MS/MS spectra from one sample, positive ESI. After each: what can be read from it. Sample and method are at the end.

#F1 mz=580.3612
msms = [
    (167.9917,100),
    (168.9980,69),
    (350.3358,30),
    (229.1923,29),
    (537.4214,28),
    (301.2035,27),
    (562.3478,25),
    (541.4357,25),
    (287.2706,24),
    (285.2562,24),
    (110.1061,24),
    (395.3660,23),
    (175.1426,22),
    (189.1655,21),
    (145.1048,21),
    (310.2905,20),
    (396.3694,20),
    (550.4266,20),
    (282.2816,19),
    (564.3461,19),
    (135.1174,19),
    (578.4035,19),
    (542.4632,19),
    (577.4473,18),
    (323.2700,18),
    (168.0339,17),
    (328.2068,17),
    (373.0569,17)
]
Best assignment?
Mass differences fit H2O to 562.3478. Small ions: 135.1174 C10H15+. Elutes at 665 s.

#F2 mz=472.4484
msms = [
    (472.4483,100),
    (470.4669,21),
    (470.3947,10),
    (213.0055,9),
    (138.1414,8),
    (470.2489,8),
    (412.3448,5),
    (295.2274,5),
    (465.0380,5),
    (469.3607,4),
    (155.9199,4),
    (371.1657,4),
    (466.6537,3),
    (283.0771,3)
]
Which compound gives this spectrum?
Ion formula probably C30H59NNaO+. Another ion of the same compound would help confirm this. Elutes at 637 s.

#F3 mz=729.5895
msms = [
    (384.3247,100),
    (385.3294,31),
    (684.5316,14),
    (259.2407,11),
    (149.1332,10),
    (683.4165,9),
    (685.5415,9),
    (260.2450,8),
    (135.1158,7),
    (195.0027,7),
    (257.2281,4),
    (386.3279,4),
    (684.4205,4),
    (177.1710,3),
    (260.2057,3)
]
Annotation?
Mass differences fit C2H7N to 684.5316. Small ions: 149.1332 C11H17+. Ranked ion formulas (unconfirmed): C41H82N2O6P+ (score 0.31, explains 82%). Elutes at 611 s.

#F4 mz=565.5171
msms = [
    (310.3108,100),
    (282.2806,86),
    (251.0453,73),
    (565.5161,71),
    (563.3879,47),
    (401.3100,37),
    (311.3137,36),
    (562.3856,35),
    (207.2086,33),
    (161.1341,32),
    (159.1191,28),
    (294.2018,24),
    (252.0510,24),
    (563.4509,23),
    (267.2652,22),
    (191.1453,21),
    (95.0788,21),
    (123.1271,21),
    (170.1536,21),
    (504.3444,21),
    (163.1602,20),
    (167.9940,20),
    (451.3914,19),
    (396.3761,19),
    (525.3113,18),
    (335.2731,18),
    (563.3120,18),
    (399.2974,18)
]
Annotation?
Ion formula probably C36H69O4+. This spectrum alone may not be enough to confirm it. Some main peaks are unassigned, so the spectrum may be mixed. Elutes at 580 s.

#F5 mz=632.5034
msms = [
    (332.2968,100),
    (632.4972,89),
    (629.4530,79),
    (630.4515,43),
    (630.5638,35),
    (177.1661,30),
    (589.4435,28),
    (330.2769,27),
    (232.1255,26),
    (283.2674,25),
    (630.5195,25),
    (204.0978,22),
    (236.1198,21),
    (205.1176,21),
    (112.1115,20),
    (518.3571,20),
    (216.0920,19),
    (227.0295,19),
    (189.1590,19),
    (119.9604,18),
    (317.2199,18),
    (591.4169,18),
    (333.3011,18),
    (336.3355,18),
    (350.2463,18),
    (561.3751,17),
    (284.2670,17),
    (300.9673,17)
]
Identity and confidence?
Ion formula probably C40H67NNaO3+. Another ion of the same compound would help confirm this. Elutes at 610 s.

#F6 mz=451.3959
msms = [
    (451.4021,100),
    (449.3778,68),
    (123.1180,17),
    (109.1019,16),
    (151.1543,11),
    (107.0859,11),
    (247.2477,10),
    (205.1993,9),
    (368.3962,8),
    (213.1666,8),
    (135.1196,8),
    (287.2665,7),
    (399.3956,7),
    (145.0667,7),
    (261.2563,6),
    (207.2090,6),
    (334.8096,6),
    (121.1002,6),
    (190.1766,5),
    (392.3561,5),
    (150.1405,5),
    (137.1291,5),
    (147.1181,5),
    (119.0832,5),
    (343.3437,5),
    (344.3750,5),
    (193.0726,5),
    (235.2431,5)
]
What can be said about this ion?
Small ions: 123.1180 C9H15+, 109.1019 C8H13+, 107.0859 C8H11+. Ranked ion formulas (unconfirmed): C32H51O+ (score 0.26, explains 51%). Elutes at 578 s.

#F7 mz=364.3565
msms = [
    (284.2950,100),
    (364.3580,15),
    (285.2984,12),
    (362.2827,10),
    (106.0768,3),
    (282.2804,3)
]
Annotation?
Ranked ion formulas (unconfirmed): C24H46NO+ (score 0.56, explains 42%). Top candidate: [M+H]+ of C24H45NO. Elutes at 578 s.

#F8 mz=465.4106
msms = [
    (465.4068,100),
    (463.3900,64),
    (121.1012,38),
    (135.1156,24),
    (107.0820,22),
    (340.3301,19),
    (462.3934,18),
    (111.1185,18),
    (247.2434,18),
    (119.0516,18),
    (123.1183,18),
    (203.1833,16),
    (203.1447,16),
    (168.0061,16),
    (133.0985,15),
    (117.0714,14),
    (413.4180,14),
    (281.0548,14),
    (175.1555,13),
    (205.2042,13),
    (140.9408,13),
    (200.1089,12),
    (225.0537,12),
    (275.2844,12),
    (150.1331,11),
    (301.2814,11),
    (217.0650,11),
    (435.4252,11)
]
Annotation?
Small ions: 121.1012 C9H13+. Ranked ion formulas (unconfirmed): C33H53O+ (score 0.25, explains 31%). Elutes at 599 s.

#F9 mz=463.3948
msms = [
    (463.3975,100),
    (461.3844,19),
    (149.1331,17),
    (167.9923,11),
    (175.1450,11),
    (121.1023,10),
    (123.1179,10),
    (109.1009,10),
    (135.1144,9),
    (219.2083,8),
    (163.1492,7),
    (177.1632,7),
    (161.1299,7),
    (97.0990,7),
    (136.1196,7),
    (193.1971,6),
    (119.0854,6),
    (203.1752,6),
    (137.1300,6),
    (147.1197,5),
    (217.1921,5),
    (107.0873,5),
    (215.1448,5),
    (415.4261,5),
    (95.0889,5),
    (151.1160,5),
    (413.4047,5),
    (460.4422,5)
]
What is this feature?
Small ions: 163.1492 C12H19+, 149.1331 C11H17+, 123.1179 C9H15+, 121.1023 C9H13+, 119.0854 C9H11+, 109.1009 C8H13+. Elutes at 592 s.

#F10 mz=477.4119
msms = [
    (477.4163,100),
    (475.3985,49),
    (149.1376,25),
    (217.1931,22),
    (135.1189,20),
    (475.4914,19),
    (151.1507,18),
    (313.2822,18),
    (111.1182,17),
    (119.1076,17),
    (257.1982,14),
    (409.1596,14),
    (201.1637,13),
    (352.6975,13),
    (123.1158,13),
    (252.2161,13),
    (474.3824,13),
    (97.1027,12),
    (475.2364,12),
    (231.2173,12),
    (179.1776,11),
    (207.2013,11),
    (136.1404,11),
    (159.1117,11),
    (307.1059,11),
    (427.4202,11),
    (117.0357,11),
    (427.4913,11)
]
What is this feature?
Small ions: 119.1076 C6H15O2+. Elutes at 607 s.

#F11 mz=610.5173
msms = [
    (310.3125,100,"C20H40NO+"),
    (311.3145,12),
    (308.2945,9,"C20H38NO+"),
    (301.2179,6,"C20H29O2+"),
    (310.2568,5)
]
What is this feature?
Ion formula probably C40H68NO3+. Estimated probability 0.74. Elutes at 608 s.

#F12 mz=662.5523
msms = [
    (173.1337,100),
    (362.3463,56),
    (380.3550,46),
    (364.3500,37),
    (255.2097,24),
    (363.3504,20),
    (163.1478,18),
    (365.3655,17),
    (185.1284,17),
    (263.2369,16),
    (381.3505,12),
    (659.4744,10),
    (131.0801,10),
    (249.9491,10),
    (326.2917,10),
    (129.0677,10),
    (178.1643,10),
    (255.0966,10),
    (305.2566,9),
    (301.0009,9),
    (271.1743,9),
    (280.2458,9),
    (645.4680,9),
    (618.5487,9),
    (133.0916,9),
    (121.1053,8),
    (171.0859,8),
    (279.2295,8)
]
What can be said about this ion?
Small ions: 163.1478 C12H19+, 131.0801 C5H11N2O2+. Elutes at 604 s.

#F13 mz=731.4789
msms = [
    (195.0031,100,"C3H9NaO6P+"),
    (537.4780,34),
    (729.4588,21),
    (176.9888,16),
    (727.9973,15),
    (511.1621,14),
    (126.1011,14),
    (167.9951,13),
    (598.2751,13),
    (299.3106,13),
    (151.1478,13,"C11H19+"),
    (263.2363,12),
    (728.6642,12),
    (475.2410,12,"C21H41NaO8P+"),
    (125.1336,12,"C9H17+"),
    (691.3668,12),
    (593.3770,11),
    (160.0994,11),
    (601.1566,11),
    (561.3463,10),
    (220.1771,10),
    (269.2090,9),
    (173.1625,9),
    (561.4545,9,"C35H61O5+"),
    (348.2738,9),
    (560.5093,8),
    (526.3150,8),
    (225.2162,8)
]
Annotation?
Ion formula probably C37H73NaO10P+. Elutes at 681 s.

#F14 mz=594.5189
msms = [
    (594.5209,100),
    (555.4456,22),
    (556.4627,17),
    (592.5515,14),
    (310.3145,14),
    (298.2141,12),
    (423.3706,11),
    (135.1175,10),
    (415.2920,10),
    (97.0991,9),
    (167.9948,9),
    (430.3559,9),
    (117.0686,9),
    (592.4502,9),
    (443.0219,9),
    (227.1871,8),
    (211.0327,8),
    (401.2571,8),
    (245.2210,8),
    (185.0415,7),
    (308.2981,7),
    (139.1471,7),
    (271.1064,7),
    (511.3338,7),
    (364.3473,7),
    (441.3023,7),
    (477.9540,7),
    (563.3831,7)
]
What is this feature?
Small ions: 139.1471 C10H19+, 135.1175 C10H15+. Elutes at 632 s.

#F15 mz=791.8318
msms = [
    (396.4219,100,"C26H54NO+"),
    (397.4237,23),
    (308.2938,15,"C20H38NO+"),
    (309.3015,9),
    (789.5551,5),
    (787.5350,4),
    (147.0746,4),
    (789.6022,4),
    (109.0886,4),
    (167.0502,4),
    (293.0659,4),
    (251.0168,3),
    (551.3243,3),
    (335.9948,3),
    (398.4185,3),
    (483.3605,3),
    (788.5743,3),
    (311.3153,3)
]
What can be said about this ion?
Ion formula probably C52H107N2O2+. Another ion of the same compound would help confirm this. Estimated probability 0.58. Elutes at 592 s.

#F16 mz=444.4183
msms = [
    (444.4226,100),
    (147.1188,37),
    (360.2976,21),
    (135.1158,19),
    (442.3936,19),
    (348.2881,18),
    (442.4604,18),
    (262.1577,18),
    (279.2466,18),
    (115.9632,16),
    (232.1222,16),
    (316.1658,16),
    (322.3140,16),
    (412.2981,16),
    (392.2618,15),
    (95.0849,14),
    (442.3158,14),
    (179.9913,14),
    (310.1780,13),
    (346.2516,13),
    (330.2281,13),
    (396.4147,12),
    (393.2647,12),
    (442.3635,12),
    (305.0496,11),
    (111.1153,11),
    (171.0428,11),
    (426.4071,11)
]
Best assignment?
Mass differences fit H2O to 426.4071, CH4S to 396.4147. Small ions: 111.1153 C8H15+. Elutes at 595 s.

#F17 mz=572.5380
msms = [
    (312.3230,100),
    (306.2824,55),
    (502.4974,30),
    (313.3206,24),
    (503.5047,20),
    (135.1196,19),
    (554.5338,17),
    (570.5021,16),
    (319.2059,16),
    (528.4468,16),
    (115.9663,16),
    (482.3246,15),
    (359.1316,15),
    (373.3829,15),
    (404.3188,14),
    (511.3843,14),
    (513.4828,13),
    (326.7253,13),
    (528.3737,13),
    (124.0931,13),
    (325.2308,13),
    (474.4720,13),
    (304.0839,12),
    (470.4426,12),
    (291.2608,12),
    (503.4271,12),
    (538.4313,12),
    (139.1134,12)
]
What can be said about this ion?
Ion formula probably C38H70NO2+. Some main peaks are unassigned, so the spectrum may be mixed. Elutes at 633 s.

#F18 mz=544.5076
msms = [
    (284.2961,100,"C18H38NO+"),
    (474.4673,96,"C32H60NO+"),
    (285.2977,56),
    (475.4703,26),
    (236.2387,21,"C16H30N+"),
    (544.5050,20,"precursor"),
    (306.2744,17),
    (107.0865,15,"C8H11+"),
    (121.1004,13,"C9H13+"),
    (237.2407,11),
    (305.1442,10),
    (159.1144,9),
    (422.4388,8,"C28H56NO+"),
    (174.9855,8),
    (336.3367,8),
    (362.2828,7),
    (526.4361,7),
    (319.2210,7),
    (526.3729,7),
    (234.2301,7),
    (286.3077,7),
    (135.1140,7),
    (201.0673,7),
    (362.1847,7),
    (279.0395,7),
    (406.4045,7,"C27H52NO+"),
    (214.1586,6,"C15H20N+"),
    (95.0860,6,"C7H11+")
]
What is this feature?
Ion formula probably C36H66NO2+. Estimated probability 0.57. Elutes at 594 s.

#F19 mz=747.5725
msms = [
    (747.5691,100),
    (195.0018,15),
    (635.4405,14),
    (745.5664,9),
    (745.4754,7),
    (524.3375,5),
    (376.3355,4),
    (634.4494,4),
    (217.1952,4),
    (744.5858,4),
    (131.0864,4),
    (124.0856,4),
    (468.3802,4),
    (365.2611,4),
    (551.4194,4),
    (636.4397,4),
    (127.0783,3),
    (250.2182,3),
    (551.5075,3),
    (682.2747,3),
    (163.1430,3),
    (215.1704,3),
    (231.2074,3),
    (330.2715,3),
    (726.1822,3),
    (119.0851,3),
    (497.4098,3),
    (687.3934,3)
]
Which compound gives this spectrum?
Small ions: 163.1430 C7H19N2O2+, 131.0864 C10H11+. Elutes at 667 s.

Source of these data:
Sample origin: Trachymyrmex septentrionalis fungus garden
Mass spectrometer: maXis
Study design: Fungus garden extracts from Trachymyrmex septentrionalis ant colonies were profiled by LC-MS/MS to test an ion identity networking workflow. The design is observational across colonies, with methanol blanks and a standard mix.
Material: fungus garden
Latitude and longitude as deposited: 35.88 N, 78.76 W
Extract: dichloromethane-methanol 2:1
Method: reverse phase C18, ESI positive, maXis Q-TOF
Project: IIN - Fungus-growing T. septentrionalis Gardens Extracts LC-MS/MS
Repository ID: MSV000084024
